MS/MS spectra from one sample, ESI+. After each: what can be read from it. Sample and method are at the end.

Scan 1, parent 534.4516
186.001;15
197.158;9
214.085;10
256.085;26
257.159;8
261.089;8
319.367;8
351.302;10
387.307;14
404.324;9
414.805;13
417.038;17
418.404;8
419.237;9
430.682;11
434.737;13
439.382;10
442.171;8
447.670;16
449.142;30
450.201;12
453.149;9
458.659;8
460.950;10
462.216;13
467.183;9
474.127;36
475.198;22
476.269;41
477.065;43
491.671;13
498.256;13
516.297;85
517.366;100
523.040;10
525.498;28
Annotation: Tentative composition C33H60NO4+. This scan alone may not settle the call. Much of the strong signal is not assigned to this ion. Retention 30.7 min.

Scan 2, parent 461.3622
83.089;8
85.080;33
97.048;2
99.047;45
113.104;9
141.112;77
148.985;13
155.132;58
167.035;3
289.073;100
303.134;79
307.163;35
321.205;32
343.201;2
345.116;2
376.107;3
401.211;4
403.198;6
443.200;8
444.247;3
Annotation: Tentative composition C29H49O4+. This ion alone may not settle the call. Much of the strong signal is not assigned to this ion. Retention 31.1 min.

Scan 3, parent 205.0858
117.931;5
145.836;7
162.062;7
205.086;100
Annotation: Tentative composition C12H13O3+. Retention 31.8 min.

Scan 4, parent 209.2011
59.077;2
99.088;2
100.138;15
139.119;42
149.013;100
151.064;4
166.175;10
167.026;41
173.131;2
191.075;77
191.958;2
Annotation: Likely siloxane background ion. This scan alone may not settle the call. Retention 30.7 min.

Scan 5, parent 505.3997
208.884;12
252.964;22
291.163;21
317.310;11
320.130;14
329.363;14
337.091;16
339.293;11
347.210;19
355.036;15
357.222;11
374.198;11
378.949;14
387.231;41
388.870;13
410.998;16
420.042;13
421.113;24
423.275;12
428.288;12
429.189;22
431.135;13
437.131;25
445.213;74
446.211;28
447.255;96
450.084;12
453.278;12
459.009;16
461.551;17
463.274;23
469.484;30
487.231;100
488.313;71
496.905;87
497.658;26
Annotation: Tentative composition C30H53N2O4+. This scan alone may not settle the call. Much of the strong signal is not assigned to this ion. Retention 31.7 min.

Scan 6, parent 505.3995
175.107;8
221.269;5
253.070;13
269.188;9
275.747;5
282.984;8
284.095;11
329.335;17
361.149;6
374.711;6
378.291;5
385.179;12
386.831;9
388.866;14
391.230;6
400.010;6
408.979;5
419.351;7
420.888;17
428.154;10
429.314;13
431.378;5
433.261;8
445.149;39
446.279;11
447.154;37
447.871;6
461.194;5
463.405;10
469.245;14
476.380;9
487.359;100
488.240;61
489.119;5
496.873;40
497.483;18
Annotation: Tentative composition C30H53N2O4+. This scan alone may not settle the call. Much of the strong signal is not assigned to this ion. Retention 30.8 min.

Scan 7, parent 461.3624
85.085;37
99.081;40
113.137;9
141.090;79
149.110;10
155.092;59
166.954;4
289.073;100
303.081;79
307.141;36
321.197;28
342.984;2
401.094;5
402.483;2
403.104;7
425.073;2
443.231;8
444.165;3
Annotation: Tentative composition C29H49O4+. This ion alone may not settle the call. Much of the strong signal is not assigned to this ion. Retention 31.2 min.

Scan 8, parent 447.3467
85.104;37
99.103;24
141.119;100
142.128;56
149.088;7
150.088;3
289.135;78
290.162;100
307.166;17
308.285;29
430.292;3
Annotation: Tentative composition C28H47O4+. This scan alone may not settle the call. Much of the strong signal is not assigned to this ion. Retention 31.5 min.

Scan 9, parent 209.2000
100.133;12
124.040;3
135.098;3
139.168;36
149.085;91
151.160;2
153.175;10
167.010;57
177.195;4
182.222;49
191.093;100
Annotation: Likely siloxane background ion. This scan alone may not settle the call. Retention 31.0 min.

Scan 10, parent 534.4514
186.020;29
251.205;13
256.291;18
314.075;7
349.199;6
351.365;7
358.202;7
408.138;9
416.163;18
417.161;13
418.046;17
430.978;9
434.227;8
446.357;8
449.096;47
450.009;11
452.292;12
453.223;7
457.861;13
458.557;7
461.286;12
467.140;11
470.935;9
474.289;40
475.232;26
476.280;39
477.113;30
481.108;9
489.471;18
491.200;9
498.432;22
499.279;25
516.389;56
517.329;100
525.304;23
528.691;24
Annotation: Tentative composition C33H60NO4+. This scan alone may not settle the call. Much of the strong signal is not assigned to this ion. Retention 31.0 min.

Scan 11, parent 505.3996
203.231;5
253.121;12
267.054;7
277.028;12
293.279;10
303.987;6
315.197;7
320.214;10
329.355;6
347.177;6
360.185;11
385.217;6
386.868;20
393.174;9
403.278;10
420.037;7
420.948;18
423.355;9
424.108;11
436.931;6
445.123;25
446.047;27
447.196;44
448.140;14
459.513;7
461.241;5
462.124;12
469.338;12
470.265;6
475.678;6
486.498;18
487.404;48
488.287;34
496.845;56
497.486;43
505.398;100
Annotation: Tentative composition C30H53N2O4+. This scan alone may not settle the call. Much of the strong signal is not assigned to this ion. Retention 30.6 min.

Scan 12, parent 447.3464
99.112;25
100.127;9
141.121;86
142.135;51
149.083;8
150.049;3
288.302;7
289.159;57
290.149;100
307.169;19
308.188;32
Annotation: Tentative composition C28H47O4+. This scan alone may not settle the call. Much of the strong signal is not assigned to this ion. Retention 31.3 min.

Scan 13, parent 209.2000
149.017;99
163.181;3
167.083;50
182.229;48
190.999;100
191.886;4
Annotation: Likely siloxane background ion. This scan alone may not settle the call. Retention 31.2 min.

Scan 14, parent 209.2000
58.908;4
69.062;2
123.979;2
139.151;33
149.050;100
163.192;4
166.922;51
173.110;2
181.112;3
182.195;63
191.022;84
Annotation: Tentative composition C13H25N2+. This scan alone may not settle the call. Much of the strong signal is not assigned to this ion. Retention 32.1 min.

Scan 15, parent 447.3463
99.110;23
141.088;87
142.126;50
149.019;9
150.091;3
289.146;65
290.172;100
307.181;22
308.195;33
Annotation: Tentative composition C28H47O4+. This scan alone may not settle the call. Much of the strong signal is not assigned to this ion. Retention 31.0 min.

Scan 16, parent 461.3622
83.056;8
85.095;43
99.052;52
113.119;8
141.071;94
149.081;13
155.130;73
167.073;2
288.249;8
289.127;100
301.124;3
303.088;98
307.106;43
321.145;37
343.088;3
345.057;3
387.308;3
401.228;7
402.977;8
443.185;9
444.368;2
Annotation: Tentative composition C29H49O4+. This ion alone may not settle the call. Much of the strong signal is not assigned to this ion. Retention 30.7 min.

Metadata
Mass spectrometer: LTQ Velos ETD
Method: LC-MS/MS lipidomics, positive mode
Run type: pooled QC
Dataset: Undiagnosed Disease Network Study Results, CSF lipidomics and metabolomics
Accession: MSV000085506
